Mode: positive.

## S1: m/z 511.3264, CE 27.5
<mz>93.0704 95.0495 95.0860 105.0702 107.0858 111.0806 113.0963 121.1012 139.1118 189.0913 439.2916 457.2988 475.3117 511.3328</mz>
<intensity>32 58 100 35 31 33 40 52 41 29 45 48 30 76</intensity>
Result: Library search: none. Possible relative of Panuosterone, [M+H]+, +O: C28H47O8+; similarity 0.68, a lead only. No formula scored well. Low-mass fragments fit 139.1118 C9H15O+, 121.1012 C9H13+, 113.0963 C7H13O+, 111.0806 C7H11O+, 107.0858 C8H11+, 105.0702 C8H9+, 95.0860 C7H11+, 95.0495 C6H7O+, 93.0704 C7H9+.

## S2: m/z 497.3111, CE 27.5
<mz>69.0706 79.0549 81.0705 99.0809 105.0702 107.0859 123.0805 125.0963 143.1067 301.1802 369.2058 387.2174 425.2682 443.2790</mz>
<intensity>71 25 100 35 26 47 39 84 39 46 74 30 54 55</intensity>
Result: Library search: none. No formula scored well. Precursor loses 3 H2O to 443.2790. Low-mass fragments fit 143.1067 C8H15O2+, 125.0963 C8H13O+, 123.0805 C8H11O+, 107.0859 C8H11+, 105.0702 C8H9+, 99.0809 C6H11O+, 81.0705 C6H9+, 79.0549 C6H7+.

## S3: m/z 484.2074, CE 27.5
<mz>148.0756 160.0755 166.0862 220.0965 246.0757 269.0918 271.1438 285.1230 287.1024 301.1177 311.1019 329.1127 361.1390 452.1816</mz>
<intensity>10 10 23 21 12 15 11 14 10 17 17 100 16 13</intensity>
<ann>"C9H10NO+" "C10H10NO+" "C9H12NO2+" "C12H14NO3+" "C13H12NO4+" "C15H13N2O3+" "C16H19N2O2+" "C16H17N2O3+" "C15H15N2O4+" "C16H17N2O4+" "C17H15N2O4+" "C17H17N2O5+" "C18H21N2O6+" "C24H26N3O6+ loss of CH4O"</ann>
Result: Ion formula probably C25H30N3O7+. (p = 0.77).

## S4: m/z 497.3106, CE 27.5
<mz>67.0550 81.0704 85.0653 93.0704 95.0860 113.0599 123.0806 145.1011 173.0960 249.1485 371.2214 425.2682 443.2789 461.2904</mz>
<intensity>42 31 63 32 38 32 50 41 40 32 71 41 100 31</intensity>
<ann>"C5H7+" "C6H9+" "C5H9O+" "C7H9+" "C7H11+" "C6H9O2+" "C8H11O+" "C11H13+" "C12H13O+" "C15H21O3+" "" "C27H37O4+ loss of H8O4" "C27H39O5+ loss of 3 H2O" "C27H41O6+ loss of 2 H2O"</ann>
Result: C27H45O8+; most likely C27H44O8 as [M+H]+. No structure assigned. Likely class: Steroids and steroid derivatives. (p = 0.80).
Chance of each structure for C27H44O8 [M+H]+: CC(O)(CO)CCC(O)C(C)(O)C1CCC2(O)C3=C(CCC12C)C1(C)CC(O)C(O)CC1C(=O)C3: 0.19; CC(C(O)CCC(C)(O)C(O)O)C1CCC2(O)C3=CC(=O)C4CC(O)C(O)CC4(C)C3CCC12C: 0.04; none of these: 0.77

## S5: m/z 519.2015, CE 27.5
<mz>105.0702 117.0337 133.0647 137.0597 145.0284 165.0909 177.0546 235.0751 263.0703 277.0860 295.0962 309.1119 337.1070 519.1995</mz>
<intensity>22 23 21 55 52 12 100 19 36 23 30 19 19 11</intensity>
<ann>"C8H9+" "C8H5O+" "C9H9O+" "C8H9O2+" "C9H5O2+" "C10H13O2+" "C10H9O3+" "C16H11O2+" "C17H11O3+" "C18H13O3+" "C18H15O4+" "C19H17O4+" "C20H17O5+" "precursor"</ann>
Result: Ion formula probably C30H31O8+. (p = 0.60).

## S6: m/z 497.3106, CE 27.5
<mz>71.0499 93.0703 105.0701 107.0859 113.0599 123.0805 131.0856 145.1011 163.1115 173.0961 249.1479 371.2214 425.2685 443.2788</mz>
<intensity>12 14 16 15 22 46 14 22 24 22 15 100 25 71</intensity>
<ann>"C4H7O+" "C7H9+" "C8H9+" "C8H11+" "C6H9O2+" "C8H11O+" "C10H11+" "C11H13+" "C11H15O+" "C12H13O+" "C15H21O3+" "" "C27H37O4+ loss of H8O4" "C27H39O5+ loss of 3 H2O"</ann>
Result: C27H45O8+; most likely C27H44O8 as [M+H]+. No structure assigned. Likely class: Steroids and steroid derivatives. (p = 0.79).

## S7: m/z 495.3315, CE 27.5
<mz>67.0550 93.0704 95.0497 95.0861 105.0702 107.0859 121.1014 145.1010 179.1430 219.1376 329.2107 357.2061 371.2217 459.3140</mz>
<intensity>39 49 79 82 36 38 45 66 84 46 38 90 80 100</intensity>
<ann>"C5H7+" "C7H9+" "C6H7O+" "C7H11+" "C8H9+" "C8H11+" "C9H13+" "C11H13+" "C12H19O+" "C14H19O2+" "" "" "" ""</ann>
Result: [M+H]+ of C28H46O7; best candidate, uncertain: CC(CC(O)C(C)(O)C1CCC2(O)C3=C(CCC12C)C1(C)CC(O)C(O)CC1C(=O)C3)C(C)(C)O. Likely class: Steroids and steroid derivatives. (p = 0.54).
Chance of each structure for C28H46O7 [M+H]+: CC(CC(O)C(C)(O)C1CCC2(O)C3=C(CCC12C)C1(C)CC(O)C(O)CC1C(=O)C3)C(C)(C)O: 0.54; Panuosterone, CC(C)C(C)(O)CC(O)C(C)(O)C1CCC2(O)C3=CC(=O)C4CC(O)C(O)CC4(C)C3CCC12C: 0.20; makisterone B, CC(CO)C(C)CC(O)C(C)(O)C1CCC2(O)C3=CC(=O)C4CC(O)C(O)CC4(C)C3CCC12C: 0.09; CC(CO)CC(C)C(O)C(C)(O)C1CCC2(O)C3=CC(=O)C4CC(O)C(O)CC4(C)C3CCC12C: 0.04; none of these: 0.13

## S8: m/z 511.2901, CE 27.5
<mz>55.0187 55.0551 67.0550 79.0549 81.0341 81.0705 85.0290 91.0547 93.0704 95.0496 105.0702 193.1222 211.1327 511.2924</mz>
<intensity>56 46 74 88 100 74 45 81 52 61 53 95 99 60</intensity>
<ann>"C3H3O+" "C4H7+" "C5H7+" "C6H7+" "C5H5O+" "C6H9+" "C4H5O2+" "C7H7+" "C7H9+" "C6H7O+" "C8H9+" "C12H17O2+" "C12H19O3+" "precursor"</ann>
Result: C27H43O9+; most likely C27H42O9 as [M+H]+. No structure assigned. (p = 0.75).

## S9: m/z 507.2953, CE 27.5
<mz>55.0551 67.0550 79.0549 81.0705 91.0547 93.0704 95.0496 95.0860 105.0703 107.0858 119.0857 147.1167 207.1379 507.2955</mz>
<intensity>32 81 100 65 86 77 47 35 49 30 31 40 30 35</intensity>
<ann>"C4H7+" "C5H7+" "C6H7+" "C6H9+" "C7H7+" "C7H9+" "C6H7O+" "C7H11+" "C8H9+" "C8H11+" "C9H11+" "C11H15+" "C13H19O2+" "precursor"</ann>
Result: Ion formula probably C28H43O8+. (p = 0.81).

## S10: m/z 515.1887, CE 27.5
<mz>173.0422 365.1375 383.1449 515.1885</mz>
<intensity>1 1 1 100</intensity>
<ann>"C5H10NaO5+" "" "" "precursor"</ann>
Result: C25H32NaO10+; most likely C25H32O10 as [M+Na]+. No structure assigned. (p = 0.72).

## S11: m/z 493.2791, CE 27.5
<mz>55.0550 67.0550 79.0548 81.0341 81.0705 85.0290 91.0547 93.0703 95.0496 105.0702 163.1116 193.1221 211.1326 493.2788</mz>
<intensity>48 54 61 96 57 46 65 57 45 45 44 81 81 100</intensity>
<ann>"C4H7+" "C5H7+" "C6H7+" "C5H5O+" "C6H9+" "C4H5O2+" "C7H7+" "C7H9+" "C6H7O+" "C8H9+" "C11H15O+" "C12H17O2+" "C12H19O3+" "precursor"</ann>
Result: Ion formula probably C27H41O8+. (p = 0.81).

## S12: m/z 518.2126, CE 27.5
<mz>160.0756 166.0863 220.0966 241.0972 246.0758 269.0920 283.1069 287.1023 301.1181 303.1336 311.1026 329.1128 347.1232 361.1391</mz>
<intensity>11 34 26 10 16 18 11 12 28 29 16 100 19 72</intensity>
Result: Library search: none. Candidate ion formulas, none certain: C25H32N3O9+ (96% of fragment height).

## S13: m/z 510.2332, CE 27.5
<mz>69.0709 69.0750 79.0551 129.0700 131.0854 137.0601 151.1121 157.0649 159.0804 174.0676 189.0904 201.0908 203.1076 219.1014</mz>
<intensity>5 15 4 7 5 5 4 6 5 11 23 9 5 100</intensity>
<ann>"C5H9+" "" "" "C10H9+" "C10H11+" "C8H9O2+" "C10H15O+" "C11H9O+" "C11H11O+" "C11H10O2+•" "C12H13O2+" "C13H13O2+" "C13H15O2+" "C13H15O3+"</ann>
Result: Tentatively Schizandriside, COc1cc(C2c3cc(O)c(OC)cc3CC(CO)C2COC2OCC(O)C(O)C2O)ccc1O or a related isomer (C25H32O10, [M+NH4]+). Likely class: Lignan glycosides. (p = 0.52).
Chance of each structure for C25H32O10 [M+NH4]+: Schizandriside, COc1cc(C2c3cc(O)c(OC)cc3CC(CO)C2COC2OCC(O)C(O)C2O)ccc1O: 0.28; Isolariciresinol 9'-O-arabinofuranoside, COc1cc(C2c3cc(O)c(OC)cc3CC(CO)C2COC2OC(CO)C(O)C2O)ccc1O: 0.16; none of these: 0.56

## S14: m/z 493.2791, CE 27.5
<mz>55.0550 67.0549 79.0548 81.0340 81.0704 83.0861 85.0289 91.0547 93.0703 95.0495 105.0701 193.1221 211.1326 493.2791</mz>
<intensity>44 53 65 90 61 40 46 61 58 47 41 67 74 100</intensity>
<ann>"C4H7+" "C5H7+" "C6H7+" "C5H5O+" "C6H9+" "C6H11+" "C4H5O2+" "C7H7+" "C7H9+" "C6H7O+" "C8H9+" "C12H17O2+" "C12H19O3+" "precursor"</ann>
Result: Ion formula probably C27H41O8+. (p = 0.81).

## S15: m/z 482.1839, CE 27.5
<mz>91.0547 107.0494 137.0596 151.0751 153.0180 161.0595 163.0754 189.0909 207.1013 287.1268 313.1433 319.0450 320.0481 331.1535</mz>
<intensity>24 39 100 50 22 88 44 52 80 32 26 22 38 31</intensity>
<ann>"C7H7+" "C7H7O+" "C8H9O2+" "C9H11O2+" "C7H5O4+" "C10H9O2+" "C10H11O2+" "C12H13O2+" "C12H15O3+" "" "C19H21O4+" "C15H11O8+" "" "C19H23O5+"</ann>
Result: Ion formula probably C23H32NO8S+. (p = 0.83).

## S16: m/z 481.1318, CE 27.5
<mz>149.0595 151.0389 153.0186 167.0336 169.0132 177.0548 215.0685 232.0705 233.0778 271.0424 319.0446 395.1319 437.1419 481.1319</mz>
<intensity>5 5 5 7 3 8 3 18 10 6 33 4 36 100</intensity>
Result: Ion formula probably C22H25O12+. The call may need more than this one scan.

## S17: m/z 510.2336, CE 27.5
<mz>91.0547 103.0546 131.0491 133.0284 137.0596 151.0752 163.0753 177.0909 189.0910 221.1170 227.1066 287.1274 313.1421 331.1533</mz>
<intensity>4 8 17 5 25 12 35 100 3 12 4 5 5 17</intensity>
<ann>"" "C8H7+" "C9H7O+" "C8H5O2+" "C8H9O2+" "C9H11O2+" "C10H11O2+" "C11H13O2+" "" "C13H17O3+" "" "C17H19O4+" "" "C19H23O5+"</ann>
Result: Tentatively COc1cc(C2Oc3c(OC)cc(CCCO)cc3C2COC2OCC(O)C(O)C2O)ccc1O or a related isomer (C25H32O10, [M+NH4]+). (p = 0.52).
Chance of each structure for C25H32O10 [M+NH4]+: COc1cc(C2Oc3c(OC)cc(CCCO)cc3C2COC2OCC(O)C(O)C2O)ccc1O: 0.37; COc1cc(C2Oc3c(OC)cc(CCCO)cc3C2COC2OC(CO)C(O)C2O)ccc1O: 0.03; COc1cc(C2Oc3c(OC)cc(CCCOC4OCC(O)C(O)C4O)cc3C2CO)ccc1O (in silico): 0.03; none of these: 0.57

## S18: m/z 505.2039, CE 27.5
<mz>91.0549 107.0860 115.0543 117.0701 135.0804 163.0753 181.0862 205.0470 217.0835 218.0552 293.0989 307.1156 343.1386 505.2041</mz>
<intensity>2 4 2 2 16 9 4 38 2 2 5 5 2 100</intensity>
<ann>"C7H7+" "C8H11+" "C9H7+" "C9H9+" "C9H11O+" "C10H11O2+" "C10H13O3+" "C9H10NaO4+" "C11H14NaO3+" "" "C13H18NaO6+" "C14H20NaO6+" "C16H23O8+" "precursor"</ann>
Result: Ion formula probably C24H34NaO10+. (p = 0.60).

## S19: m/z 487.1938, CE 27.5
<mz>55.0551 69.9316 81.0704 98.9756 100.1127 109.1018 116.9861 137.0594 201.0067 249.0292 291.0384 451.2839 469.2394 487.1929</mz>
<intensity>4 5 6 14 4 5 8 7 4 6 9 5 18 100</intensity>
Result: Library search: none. No formula scored well. Low-mass fragments fit 109.1018 C8H13+, 100.1127 C6H14N+, 81.0704 C6H9+.

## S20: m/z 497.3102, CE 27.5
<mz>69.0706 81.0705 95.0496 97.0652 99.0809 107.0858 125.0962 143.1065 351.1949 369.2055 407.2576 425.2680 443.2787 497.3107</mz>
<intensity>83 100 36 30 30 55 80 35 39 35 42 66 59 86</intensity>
<ann>"C5H9+" "C6H9+" "C6H7O+" "C6H9O+" "C6H11O+" "C8H11+" "C8H13O+" "C8H15O2+" "" "" "C27H35O3+ loss of H10O5" "C27H37O4+ loss of H8O4" "C27H39O5+ loss of 3 H2O" "precursor"</ann>
Result: C27H45O8+; most likely C27H44O8 as [M+H]+. No structure assigned. Likely class: Steroids and steroid derivatives. (p = 0.83).
Chance of each structure for C27H44O8 [M+H]+: Turkesterone, CC(C)(O)CCC(O)C(C)(O)C1CCC2(O)C3=CC(=O)C4CC(O)C(O)CC4(C)C3C(O)CC12C: 0.10; CC(C)(O)CCC(O)C(C)(O)C1CCC2(O)C3=CC(=O)C4(O)CC(O)C(O)CC4(C)C3CCC12C: 0.06; none of these: 0.84

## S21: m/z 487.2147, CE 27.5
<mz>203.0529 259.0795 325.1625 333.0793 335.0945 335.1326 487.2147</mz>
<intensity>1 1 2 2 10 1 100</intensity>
<ann>"C6H12NaO6+" "C9H16NaO7+" "C15H26NaO6+" "C11H18NaO10+" "C11H20NaO10+" "C12H24NaO9+" "precursor"</ann>
Result: Tentatively C=CC(C)(CCC=C(C)CO)OC1OC(COC2OCC(O)C(O)C2O)C(O)C(O)C1O or a related isomer (C21H36O11, [M+Na]+). Likely class: Fatty Acyls. (p = 0.51).
Chance of each structure for C21H36O11 [M+Na]+: C=CC(C)(CCC=C(C)CO)OC1OC(COC2OCC(O)C(O)C2O)C(O)C(O)C1O: 0.16; none of these: 0.84

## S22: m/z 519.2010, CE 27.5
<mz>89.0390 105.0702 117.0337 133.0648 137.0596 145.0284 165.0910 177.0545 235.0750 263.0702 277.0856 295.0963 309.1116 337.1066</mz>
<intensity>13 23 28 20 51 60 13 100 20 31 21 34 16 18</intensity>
<ann>"C7H5+" "C8H9+" "C8H5O+" "C9H9O+" "C8H9O2+" "C9H5O2+" "C10H13O2+" "C10H9O3+" "C16H11O2+" "C17H11O3+" "C18H13O3+" "C18H15O4+" "C19H17O4+" "C20H17O5+"</ann>
Result: Ion formula probably C30H31O8+. (p = 0.60).

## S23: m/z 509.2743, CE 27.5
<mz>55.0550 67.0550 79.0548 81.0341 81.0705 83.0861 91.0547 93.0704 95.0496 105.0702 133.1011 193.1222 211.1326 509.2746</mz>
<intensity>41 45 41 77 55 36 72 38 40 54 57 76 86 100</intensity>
<ann>"C4H7+" "C5H7+" "C6H7+" "C5H5O+" "C6H9+" "C6H11+" "C7H7+" "C7H9+" "C6H7O+" "C8H9+" "C10H13+" "C12H17O2+" "C12H19O3+" "precursor"</ann>
Result: Ion formula probably C27H41O9+. (p = 0.79).

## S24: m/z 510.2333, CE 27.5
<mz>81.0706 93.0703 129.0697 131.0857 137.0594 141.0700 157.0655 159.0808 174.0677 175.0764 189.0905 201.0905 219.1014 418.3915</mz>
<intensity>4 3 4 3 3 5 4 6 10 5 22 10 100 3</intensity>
<ann>"C6H9+" "" "C10H9+" "" "" "C11H9+" "C11H9O+" "C11H11O+" "C11H10O2+•" "C11H11O2+" "C12H13O2+" "C13H13O2+" "C13H15O3+" ""</ann>
Result: Tentatively Schizandriside, COc1cc(C2c3cc(O)c(OC)cc3CC(CO)C2COC2OCC(O)C(O)C2O)ccc1O or a related isomer (C25H32O10, [M+NH4]+). Likely class: Lignan glycosides. (p = 0.52).
Chance of each structure for C25H32O10 [M+NH4]+: Schizandriside, COc1cc(C2c3cc(O)c(OC)cc3CC(CO)C2COC2OCC(O)C(O)C2O)ccc1O: 0.28; Isolariciresinol 9'-O-arabinofuranoside, COc1cc(C2c3cc(O)c(OC)cc3CC(CO)C2COC2OC(CO)C(O)C2O)ccc1O: 0.16; none of these: 0.56

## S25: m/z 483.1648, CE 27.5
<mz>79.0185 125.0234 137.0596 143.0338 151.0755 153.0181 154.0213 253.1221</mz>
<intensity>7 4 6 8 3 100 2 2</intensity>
<ann>"C5H3O+" "C6H5O3+" "C8H9O2+" "C6H7O4+" "" "C7H5O4+" "" ""</ann>
Result: Ion formula probably C26H27O9+. (p = 0.84).

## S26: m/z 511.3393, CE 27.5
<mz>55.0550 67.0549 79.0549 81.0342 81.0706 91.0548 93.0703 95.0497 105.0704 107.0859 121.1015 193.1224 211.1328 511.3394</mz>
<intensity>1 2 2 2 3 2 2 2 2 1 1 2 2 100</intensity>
<ann>"C4H7+" "C5H7+" "C6H7+" "C5H5O+" "C6H9+" "C7H7+" "C7H9+" "C6H7O+" "C8H9+" "C8H11+" "C9H13+" "C12H17O2+" "C12H19O3+" "precursor"</ann>
Result: Ion formula probably C30H48NaO5+. (p = 0.77).

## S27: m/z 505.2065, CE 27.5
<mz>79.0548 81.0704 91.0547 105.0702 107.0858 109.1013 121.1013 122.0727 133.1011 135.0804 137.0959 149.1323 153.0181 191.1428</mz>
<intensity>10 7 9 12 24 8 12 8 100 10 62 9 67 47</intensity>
<ann>"C6H7+" "C6H9+" "C7H7+" "C8H9+" "C8H11+" "C8H13+" "C9H13+" "" "C10H13+" "C9H11O+" "C9H13O+" "C11H17+" "C7H5O4+" "C13H19O+"</ann>
Result: Tentatively CC1=CC(=O)CC(C)(C)C1C=CC(C)OC1OC(COC(=O)c2cc(O)c(O)c(O)c2)C(O)C(O)C1O or a related isomer (C26H34O11, [M+H-H2O]+). Likely class: Fatty Acyls. (p = 0.50).
Chance of each structure for C26H34O11 [M+H-H2O]+: CC1=CC(=O)CC(C)(C)C1C=CC(C)OC1OC(COC(=O)c2cc(O)c(O)c(O)c2)C(O)C(O)C1O: 0.18; none of these: 0.82

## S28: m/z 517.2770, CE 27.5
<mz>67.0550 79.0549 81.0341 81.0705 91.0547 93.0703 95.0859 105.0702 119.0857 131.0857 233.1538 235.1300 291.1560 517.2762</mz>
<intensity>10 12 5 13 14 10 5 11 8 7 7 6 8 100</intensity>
<ann>"C5H7+" "C6H7+" "C5H5O+" "C6H9+" "C7H7+" "C7H9+" "C7H11+" "C8H9+" "C9H11+" "C10H11+" "C15H21O2+" "C12H20NaO3+" "C15H24NaO4+" "precursor"</ann>
Result: Ion formula probably C27H42NaO8+. (p = 0.65).

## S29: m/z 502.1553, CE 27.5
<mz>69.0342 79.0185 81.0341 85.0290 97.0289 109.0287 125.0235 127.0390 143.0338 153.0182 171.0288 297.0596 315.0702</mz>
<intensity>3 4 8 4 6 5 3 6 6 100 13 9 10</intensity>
<ann>"" "" "C5H5O+" "" "C5H5O2+" "C6H5O2+" "" "C6H7O3+" "C6H7O4+" "C7H5O4+" "C7H7O5+" "" "C13H15O9+"</ann>
Result: Tentatively COc1cc(O)cc(OC)c1OC1OC(COC(=O)c2cc(O)c(O)c(O)c2)C(O)C(O)C1O or a related isomer (C21H24O13, [M+NH4]+). Likely class: Organooxygen compounds. (p = 0.52).

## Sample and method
Species named by the depositors: Stachyurus yunnanensis
Instrument: Q Exactive
Title: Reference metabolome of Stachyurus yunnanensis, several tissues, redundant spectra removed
